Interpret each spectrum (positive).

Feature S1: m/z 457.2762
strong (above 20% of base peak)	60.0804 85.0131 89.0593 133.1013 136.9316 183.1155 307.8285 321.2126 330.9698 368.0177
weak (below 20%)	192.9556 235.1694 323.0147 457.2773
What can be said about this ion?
The ion is C22H42NaO8+. This ion alone may not settle the call. It comes off at 9.5 min.

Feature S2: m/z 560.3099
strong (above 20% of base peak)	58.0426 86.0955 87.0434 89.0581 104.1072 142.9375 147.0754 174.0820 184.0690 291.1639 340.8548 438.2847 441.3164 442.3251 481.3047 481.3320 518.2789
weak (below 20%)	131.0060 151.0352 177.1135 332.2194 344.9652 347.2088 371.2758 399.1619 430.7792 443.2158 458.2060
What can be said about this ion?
The ion is C26H52KNO7P+. A better scan would help confirm this. It comes off at 9.5 min.

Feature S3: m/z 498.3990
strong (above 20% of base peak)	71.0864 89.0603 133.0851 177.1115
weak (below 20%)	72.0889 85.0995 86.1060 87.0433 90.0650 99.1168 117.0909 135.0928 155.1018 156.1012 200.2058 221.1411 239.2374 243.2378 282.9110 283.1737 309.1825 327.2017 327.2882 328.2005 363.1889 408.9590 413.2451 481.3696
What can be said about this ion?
Tentative composition C25H56NO8+. A better scan would help confirm this. It comes off at 9.6 min.
Peak formulas, by exact mass: m/z 71.0864 C5H11+ | m/z 89.0603 C4H9O2+ | m/z 99.1168 C7H15+ | m/z 117.0909 C6H13O2+ | m/z 133.0851 C6H13O3+ | m/z 156.1012 C8H14NO2+ | m/z 177.1115 C8H17O4+ | m/z 239.2374 C16H31O+ | m/z 327.2017 C14H31O8+
Candidates for C25H52O8 [M+NH4]+, with the chance of each: CCCCCCCCCCCOCCOCCOCCOCCOCCOCCOCCO, p=0.22 | CCCCCCCOCCOCCOCCOCCOCCOCCOCCOCCCC, p=0.06 | not listed, p=0.72

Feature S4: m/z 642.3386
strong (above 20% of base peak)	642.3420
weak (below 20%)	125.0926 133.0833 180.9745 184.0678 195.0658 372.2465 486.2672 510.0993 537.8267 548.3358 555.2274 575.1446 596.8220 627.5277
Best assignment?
Tentative composition C37H49NNaO7+. This ion alone may not settle the call. It comes off at 9.7 min.

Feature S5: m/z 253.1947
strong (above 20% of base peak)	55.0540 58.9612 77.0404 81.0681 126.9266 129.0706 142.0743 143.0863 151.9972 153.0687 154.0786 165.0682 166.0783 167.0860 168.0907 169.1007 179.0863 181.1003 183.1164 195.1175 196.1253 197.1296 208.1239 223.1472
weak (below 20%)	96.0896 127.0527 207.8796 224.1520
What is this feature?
Tentative composition C19H25+. It comes off at 9.8 min.
Peak formulas, by exact mass: m/z 55.0540 C4H7+ | m/z 129.0706 C10H9+ | m/z 143.0863 C11H11+ | m/z 153.0687 C12H9+ | m/z 167.0860 C13H11+ loss of C6H14 | m/z 169.1007 C13H13+ loss of C6H12 | m/z 181.1003 C14H13+ loss of C5H12 | m/z 183.1164 C14H15+ loss of C5H10 | m/z 195.1175 C15H15+ loss of C4H10 | m/z 196.1253 C15H16+• | m/z 223.1472 C17H19+ loss of C2H6

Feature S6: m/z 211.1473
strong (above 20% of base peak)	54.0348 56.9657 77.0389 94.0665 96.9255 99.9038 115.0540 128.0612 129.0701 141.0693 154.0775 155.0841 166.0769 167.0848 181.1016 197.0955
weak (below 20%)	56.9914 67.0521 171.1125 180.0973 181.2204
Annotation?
Tentative composition C16H19+. May be an in-source fragment. It comes off at 9.8 min.

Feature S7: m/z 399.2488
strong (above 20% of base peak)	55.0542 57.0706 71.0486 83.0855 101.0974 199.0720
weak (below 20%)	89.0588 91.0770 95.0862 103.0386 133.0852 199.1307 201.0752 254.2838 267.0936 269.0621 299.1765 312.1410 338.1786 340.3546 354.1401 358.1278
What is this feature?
Likely Tri(butoxyethyl)phosphate, CCCCOCCOP(=O)(OCCOCCCC)OCCOCCCC (C18H39O7P, [M+H]+). A better scan would help confirm this. It comes off at 9.8 min.
Peak formulas, by exact mass: m/z 55.0542 C4H7+ | m/z 57.0706 C4H9+ (*CCCC) | m/z 71.0486 C4H7O+ | m/z 83.0855 C6H11+ | m/z 89.0588 C4H9O2+ | m/z 95.0862 C7H11+ | m/z 103.0386 C4H7O3+ | m/z 133.0852 C6H13O3+ | m/z 199.0720 C6H16O5P+
Candidates for C18H39O7P [M+H]+, with the chance of each: Tri(butoxyethyl)phosphate, CCCCOCCOP(=O)(OCCOCCCC)OCCOCCCC, p=0.73 | not listed, p=0.27

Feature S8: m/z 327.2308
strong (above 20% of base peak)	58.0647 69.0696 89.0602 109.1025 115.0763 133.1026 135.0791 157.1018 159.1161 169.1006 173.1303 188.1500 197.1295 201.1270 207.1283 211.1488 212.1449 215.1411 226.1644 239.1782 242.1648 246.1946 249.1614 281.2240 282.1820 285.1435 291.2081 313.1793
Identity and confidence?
Tentative composition C22H31O2+. A better scan would help confirm this. It comes off at 9.8 min.

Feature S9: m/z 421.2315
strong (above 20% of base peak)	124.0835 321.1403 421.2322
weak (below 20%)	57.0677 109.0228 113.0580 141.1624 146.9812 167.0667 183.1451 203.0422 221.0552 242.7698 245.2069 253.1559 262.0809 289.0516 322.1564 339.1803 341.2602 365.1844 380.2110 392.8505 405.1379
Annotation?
The ion is C18H39NaO7P+. It comes off at 9.8 min.

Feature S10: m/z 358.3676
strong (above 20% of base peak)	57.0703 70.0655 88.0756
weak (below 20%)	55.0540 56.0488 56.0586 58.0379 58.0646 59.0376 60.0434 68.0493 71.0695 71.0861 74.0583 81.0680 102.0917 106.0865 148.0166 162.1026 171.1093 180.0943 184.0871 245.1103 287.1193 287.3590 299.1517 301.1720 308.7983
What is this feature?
The ion is C22H48NO2+. A better scan would help confirm this. It comes off at 10.0 min.
Peak formulas, by exact mass: m/z 55.0540 C4H7+ | m/z 57.0703 C4H9+ | m/z 71.0861 C5H11+

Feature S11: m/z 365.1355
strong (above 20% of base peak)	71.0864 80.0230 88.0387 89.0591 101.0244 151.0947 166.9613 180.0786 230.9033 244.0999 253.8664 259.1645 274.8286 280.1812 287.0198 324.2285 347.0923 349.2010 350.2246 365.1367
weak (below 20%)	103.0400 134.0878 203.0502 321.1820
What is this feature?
Tentative composition C20H22NaO5+. A better scan would help confirm this. Some main peaks are unassigned, so the spectrum may be mixed. It comes off at 10.0 min.

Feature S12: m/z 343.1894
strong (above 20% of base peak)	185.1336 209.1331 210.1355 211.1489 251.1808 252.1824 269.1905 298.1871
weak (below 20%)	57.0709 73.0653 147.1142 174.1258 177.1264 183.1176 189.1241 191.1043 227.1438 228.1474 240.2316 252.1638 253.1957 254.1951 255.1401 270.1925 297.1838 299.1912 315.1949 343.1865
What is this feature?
Tentative composition C21H27O4+. It comes off at 10.1 min.

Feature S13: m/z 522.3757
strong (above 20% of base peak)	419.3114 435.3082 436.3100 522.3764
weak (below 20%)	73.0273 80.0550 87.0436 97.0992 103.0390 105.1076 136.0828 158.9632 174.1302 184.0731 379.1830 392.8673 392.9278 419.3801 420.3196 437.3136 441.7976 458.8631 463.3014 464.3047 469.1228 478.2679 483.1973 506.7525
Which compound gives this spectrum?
Tentative composition C28H53NNaO6+. This ion alone may not settle the call. It comes off at 10.2 min.
Peak formulas, by exact mass: m/z 73.0273 C3H5O2+ | m/z 87.0436 C4H7O2+ | m/z 419.3114 C24H44NaO4+ | m/z 435.3082 C24H44NaO5+ loss of C4H9NO | m/z 522.3764 C28H53NNaO6+ (precursor)

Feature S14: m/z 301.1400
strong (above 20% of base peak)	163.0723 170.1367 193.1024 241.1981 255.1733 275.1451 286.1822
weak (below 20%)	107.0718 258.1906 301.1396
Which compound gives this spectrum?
Tentative composition C16H22NaO4+. A better scan would help confirm this. It comes off at 10.3 min.

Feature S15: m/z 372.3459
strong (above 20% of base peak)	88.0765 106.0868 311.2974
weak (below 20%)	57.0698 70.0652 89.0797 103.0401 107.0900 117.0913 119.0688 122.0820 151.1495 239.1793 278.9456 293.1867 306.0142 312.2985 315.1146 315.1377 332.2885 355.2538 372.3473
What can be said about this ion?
Tentative composition C22H46NO3+. A better scan would help confirm this. It comes off at 10.3 min.
Peak formulas, by exact mass: m/z 70.0652 C4H8N+ | m/z 88.0765 C4H10NO+ | m/z 106.0868 C4H12NO2+ | m/z 372.3473 C22H46NO3+ (precursor)

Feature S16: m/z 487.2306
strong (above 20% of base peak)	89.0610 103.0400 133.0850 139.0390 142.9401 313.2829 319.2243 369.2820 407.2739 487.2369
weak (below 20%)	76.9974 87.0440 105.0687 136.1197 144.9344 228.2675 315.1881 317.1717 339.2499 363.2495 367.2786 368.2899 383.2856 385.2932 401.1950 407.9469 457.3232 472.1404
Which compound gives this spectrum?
Losses from the precursor: SO3 to 407.2739. By mass alone: 139.0390 C7H7O3+, 87.0440 C4H7O2+. It comes off at 10.4 min.

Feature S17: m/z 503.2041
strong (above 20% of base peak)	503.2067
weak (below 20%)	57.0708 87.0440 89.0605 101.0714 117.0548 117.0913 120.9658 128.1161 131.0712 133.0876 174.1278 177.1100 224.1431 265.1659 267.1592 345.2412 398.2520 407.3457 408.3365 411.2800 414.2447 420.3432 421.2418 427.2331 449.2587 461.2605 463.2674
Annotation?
By mass alone: 174.1278 C12H16N+, 117.0913 C6H13O2+, 117.0548 C5H9O3+, 87.0440 C4H7O2+. It comes off at 10.4 min.

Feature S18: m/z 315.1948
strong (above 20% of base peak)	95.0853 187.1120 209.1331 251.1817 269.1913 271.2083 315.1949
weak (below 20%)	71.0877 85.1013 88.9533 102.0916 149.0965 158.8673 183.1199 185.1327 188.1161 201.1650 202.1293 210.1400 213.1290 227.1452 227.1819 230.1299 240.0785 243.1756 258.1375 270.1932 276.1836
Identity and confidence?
Likely formula C20H26O3 ([M+H]+, ion C20H27O3+). It comes off at 10.4 min.

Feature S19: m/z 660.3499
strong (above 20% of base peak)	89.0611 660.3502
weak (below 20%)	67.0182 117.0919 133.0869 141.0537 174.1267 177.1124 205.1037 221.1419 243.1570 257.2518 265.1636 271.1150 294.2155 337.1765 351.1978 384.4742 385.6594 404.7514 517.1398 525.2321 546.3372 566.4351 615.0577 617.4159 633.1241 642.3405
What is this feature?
Losses from the precursor: H2O to 642.3405. By mass alone: 67.0182 C4H3O+. It comes off at 10.4 min.

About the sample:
Species: Tolypocladium inflatum
Acquired on: 6545 Q-TOF LC/MS
Preparation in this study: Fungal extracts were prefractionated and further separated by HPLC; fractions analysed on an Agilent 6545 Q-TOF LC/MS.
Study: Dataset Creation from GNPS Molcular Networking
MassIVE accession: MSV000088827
